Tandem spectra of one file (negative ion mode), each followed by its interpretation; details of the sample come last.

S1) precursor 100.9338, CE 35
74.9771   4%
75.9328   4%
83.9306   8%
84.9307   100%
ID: Reads as inorganic or metal-containing ion. RT = 659 s

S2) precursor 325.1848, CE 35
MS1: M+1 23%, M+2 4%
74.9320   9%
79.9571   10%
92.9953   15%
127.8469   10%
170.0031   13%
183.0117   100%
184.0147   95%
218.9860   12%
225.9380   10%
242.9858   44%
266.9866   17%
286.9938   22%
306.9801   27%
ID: Ion formula probably C18H29O3S-. Much of the strong signal is not assigned to this ion. RT = 660 s

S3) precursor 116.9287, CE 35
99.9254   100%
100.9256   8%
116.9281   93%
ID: Reads as inorganic or metal-containing ion. This scan alone may not settle the call. RT = 661 s

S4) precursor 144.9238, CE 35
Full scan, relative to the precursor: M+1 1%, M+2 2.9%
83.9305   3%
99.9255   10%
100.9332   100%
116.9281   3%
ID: Reads as inorganic or metal-containing ion. RT = 662 s

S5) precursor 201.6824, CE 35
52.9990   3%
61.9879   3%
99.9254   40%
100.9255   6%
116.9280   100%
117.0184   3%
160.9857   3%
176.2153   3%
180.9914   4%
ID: Reads as inorganic or metal-containing ion. The spectrum may be mixed. RT = 661 s

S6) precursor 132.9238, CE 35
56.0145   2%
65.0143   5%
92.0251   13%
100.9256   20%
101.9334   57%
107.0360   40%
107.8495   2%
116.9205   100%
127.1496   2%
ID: Reads as inorganic or metal-containing ion. RT = 660 s

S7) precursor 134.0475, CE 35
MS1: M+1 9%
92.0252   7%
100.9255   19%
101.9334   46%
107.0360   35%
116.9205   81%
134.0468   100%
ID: Composition C5H4N5-; not identified further. Much of the strong signal is not assigned to this ion. RT = 661 s

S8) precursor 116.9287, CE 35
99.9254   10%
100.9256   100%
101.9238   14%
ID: Reads as inorganic or metal-containing ion. RT = 662 s

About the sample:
Species: Homo sapiens
Instrument: Thermo Orbitrap Fusion Lumos Tribrid
Material: pre-infusion CD19 CAR-T cells
Clinical group: leukemia
Method: reversed-phase negative mode
Sample: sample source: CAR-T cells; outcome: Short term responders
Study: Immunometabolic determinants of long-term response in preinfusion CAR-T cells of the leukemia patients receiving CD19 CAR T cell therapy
